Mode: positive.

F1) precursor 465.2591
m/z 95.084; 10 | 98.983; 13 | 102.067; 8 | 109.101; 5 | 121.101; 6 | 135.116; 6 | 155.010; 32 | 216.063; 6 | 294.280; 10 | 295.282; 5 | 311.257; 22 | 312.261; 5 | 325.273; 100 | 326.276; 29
Ion formula probably C22H42O8P+. Confidence 0.61. tR 10.5 min.
Assigned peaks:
- 325.273 C20H37O3+
- 311.257 C19H35O3+
- 135.116 C10H15+
- 121.101 C9H13+
- 109.101 C8H13+
- 98.983 H4O4P+
- 95.084 C7H11+

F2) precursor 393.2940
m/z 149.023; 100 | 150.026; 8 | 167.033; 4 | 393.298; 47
C22H42NaO4+; most likely C22H42O4 as [M+Na]+. No structure assigned. tR 14.4 min.

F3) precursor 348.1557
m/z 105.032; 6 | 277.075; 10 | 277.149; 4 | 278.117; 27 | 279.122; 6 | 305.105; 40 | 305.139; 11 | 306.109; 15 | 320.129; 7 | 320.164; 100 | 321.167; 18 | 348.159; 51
Precursor loses CO to 320.164. Tentative formulas, best first: C22H22NO3+, score 0.72. If C22H22NO3+: assigned ions: 320.164 C21H22NO2+, 320.129 C20H18NO3+, 278.117 C18H16NO2+, 105.032 C7H5O+. tR 10.6 min.

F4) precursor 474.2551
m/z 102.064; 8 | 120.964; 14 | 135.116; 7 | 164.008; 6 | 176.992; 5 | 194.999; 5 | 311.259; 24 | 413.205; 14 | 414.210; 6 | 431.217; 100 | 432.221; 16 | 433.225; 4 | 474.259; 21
Tentatively the lipid LPE 16:1 (C21H42NO7P, [M+Na]+). Confidence 0.50. tR 9.9 min.
Assigned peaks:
- 474.259 precursor
- 431.217 C19H37NaO7P+ (C2H5N lost)
- 413.205 C19H35NaO6P+ (C2H7NO lost)
- 311.259 C19H35O3+
- 135.116 C10H15+

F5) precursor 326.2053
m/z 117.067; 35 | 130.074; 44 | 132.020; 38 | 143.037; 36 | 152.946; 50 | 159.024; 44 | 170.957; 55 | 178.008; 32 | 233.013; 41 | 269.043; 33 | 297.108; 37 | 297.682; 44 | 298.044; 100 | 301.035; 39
Ion formula probably C19H29NNaO2+. This ion alone may not settle the call. Some main peaks are unassigned, so the spectrum may be mixed. tR 9.6 min.

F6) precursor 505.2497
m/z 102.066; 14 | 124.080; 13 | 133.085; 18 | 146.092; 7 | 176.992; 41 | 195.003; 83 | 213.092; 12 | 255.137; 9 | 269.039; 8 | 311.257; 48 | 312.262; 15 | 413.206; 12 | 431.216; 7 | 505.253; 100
C22H43NaO9P+; most likely C22H43O9P as [M+Na]+. No structure assigned. Likely class: Glycerophospholipids. Confidence 0.99. tR 10.5 min.
Assigned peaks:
- 505.253 precursor
- 213.092 C14H13O2+
- 133.085 C6H13O3+

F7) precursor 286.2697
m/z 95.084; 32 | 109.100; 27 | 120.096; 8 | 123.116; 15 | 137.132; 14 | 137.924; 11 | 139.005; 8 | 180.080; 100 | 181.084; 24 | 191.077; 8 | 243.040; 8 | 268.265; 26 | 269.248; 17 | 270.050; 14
Ion formula probably C17H36NO2+. This scan alone may not settle the call. Some main peaks are unassigned, so the spectrum may be mixed. tR 11.2 min.

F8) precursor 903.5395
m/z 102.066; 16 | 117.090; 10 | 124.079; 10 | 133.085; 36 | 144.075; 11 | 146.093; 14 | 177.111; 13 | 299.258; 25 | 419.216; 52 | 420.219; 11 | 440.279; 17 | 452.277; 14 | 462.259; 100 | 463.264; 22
Ion formula probably C42H85N2O14P2+. This scan alone may not settle the call. Confidence 0.76. tR 9.9 min.
Assigned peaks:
- 177.111 C8H17O4+
- 133.085 C6H13O3+
- 117.090 C6H13O2+

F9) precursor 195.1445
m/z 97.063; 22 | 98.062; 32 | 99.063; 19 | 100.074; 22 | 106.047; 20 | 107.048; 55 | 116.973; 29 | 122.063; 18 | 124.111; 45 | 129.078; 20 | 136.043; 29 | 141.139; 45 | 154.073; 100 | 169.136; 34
By mass alone: 106.047 C3H8NO3+. tR 10.7 min.

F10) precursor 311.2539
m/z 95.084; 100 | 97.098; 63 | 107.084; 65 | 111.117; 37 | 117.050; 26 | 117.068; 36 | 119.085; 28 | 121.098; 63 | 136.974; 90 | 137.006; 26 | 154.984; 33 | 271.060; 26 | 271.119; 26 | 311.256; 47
Ion formula probably C19H35O3+. This scan alone may not settle the call. Some main peaks are unassigned, so the spectrum may be mixed. tR 9.6 min.

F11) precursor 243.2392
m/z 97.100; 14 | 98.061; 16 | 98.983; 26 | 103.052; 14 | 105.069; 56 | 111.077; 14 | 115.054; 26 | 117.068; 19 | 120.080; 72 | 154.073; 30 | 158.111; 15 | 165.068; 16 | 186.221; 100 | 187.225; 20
By mass alone: 97.100 C7H13+. Tentative formulas, best first: C14H31N2O+, score 0.10. tR 10.6 min.

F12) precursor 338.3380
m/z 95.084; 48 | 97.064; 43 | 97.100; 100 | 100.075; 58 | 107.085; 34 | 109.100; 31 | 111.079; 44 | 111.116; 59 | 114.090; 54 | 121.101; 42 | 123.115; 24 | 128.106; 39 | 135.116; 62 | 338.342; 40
Tentatively the lipid FA 22:1 amide (C22H43NO, [M+H]+). Confidence 0.51. tR 14.5 min.
Assigned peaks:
- 338.342 precursor
- 135.116 C10H15+
- 128.106 C7H14NO+
- 123.115 C9H15+
- 121.101 C9H13+
- 114.090 C6H12NO+
- 111.116 C8H15+
- 111.079 C7H11O+
- 109.100 C8H13+
- 107.085 C8H11+
- 100.075 C5H10NO+
- 97.100 C7H13+
- 97.064 C6H9O+
- 95.084 C7H11+

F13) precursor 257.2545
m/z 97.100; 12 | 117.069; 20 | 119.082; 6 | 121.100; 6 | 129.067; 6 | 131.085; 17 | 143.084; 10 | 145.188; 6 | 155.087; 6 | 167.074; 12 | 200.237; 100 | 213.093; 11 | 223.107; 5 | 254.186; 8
C15H33N2O+; most likely C15H32N2O as [M+H]+. No structure assigned. This scan alone may not settle the call. Confidence 0.73. tR 11.0 min.
Assigned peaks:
- 200.237 C13H30N+ (C2H3NO lost)
- 121.100 C9H13+
- 97.100 C7H13+

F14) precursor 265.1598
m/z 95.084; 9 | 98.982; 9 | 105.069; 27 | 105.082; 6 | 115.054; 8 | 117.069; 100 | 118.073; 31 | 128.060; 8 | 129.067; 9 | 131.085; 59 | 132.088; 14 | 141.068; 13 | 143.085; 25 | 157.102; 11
Ion formula probably C19H21O+. The call may need more than this one scan. Confidence 0.58. tR 10.9 min.
Assigned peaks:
- 157.102 C12H13+
- 143.085 C11H11+
- 141.068 C11H9+
- 131.085 C10H11+
- 117.069 C9H9+
- 115.054 C9H7+
- 105.069 C8H9+
- 95.084 C7H11+

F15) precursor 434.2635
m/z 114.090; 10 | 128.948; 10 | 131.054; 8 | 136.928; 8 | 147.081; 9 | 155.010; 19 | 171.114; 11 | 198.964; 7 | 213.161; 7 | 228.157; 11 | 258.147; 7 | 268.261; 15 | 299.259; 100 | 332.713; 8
Tentatively the lipid LPE 16:1 (C21H42NO7P, [M+H-H2O]+). This ion alone may not settle the call. Confidence 0.57. tR 9.9 min.
Assigned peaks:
- 299.259 C18H35O3+
- 268.261 C17H34NO+
- 258.147 C9H25NO5P+
- 228.157 C12H22NO3+
- 213.161 C16H21+
- 171.114 C13H15+
- 147.081 C10H11O+
- 114.090 C6H12NO+

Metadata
Species: Photorhabdus or Xenorhabdus
Instrument: impact
Preparation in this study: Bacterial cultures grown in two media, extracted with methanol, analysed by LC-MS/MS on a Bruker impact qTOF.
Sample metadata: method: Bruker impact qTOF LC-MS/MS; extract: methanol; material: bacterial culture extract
Title: PhotoXeno Thai screen
